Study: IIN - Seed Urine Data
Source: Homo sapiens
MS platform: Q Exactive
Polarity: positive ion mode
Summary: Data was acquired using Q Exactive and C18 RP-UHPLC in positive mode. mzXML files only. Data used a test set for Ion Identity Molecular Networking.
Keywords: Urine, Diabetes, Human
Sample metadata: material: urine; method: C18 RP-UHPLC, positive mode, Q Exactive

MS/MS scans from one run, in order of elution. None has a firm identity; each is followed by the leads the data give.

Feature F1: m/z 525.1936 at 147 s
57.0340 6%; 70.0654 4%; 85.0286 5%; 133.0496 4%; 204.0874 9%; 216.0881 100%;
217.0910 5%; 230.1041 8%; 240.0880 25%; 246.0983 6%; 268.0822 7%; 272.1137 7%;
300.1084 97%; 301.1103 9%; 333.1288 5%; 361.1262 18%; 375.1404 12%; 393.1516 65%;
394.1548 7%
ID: Precursor loses C5H8O4 to 393.1516. [M+H]+ of C21H28N6O10; best candidate, uncertain: COC(=O)NC(C(=O)OC)C(O)Cc1c(C)nc2n(C)c3c(ncn3C3OC(CO)C(O)C3O)c(=O)n12. Class: Purine nucleosides.
Structure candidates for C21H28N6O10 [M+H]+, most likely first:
- COC(=O)NC(C(=O)OC)C(O)Cc1c(C)nc2n(C)c3c(ncn3C3OC(CO)C(O)C3O)c(=O)n12: 0.59
- none of these: 0.41

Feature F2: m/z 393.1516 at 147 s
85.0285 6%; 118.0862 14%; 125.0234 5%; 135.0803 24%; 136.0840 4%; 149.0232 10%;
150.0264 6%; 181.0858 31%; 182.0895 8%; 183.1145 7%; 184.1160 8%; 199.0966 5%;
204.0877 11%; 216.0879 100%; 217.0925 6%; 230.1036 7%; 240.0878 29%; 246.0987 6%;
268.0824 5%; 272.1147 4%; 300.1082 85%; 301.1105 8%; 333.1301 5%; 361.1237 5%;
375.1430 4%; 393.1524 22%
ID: [M+H]+ of C16H20N6O6; best candidate, uncertain: COC(=O)NC(C(=O)OC)C(O)Cc1c(C)nc2n(C)c3nc[nH]c3c(=O)n12. This scan alone may not settle the call.
Structure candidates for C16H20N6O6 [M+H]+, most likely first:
- COC(=O)NC(C(=O)OC)C(O)Cc1c(C)nc2n(C)c3nc[nH]c3c(=O)n12: 0.61
- none of these: 0.39

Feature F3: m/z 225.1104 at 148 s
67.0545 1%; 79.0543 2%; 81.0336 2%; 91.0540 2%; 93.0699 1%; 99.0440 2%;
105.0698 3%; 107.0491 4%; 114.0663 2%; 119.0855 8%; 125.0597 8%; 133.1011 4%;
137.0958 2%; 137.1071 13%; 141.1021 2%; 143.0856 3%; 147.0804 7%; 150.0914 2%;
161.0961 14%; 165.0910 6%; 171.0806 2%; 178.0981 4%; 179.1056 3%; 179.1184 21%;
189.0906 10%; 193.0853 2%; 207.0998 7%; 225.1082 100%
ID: Precursor loses H2O to 207.0998, 2 H2O to 189.0906, CH2O2 to 179.1056. Composition C10H18NaO4+; not identified further. Another ion of the same compound would help confirm this.
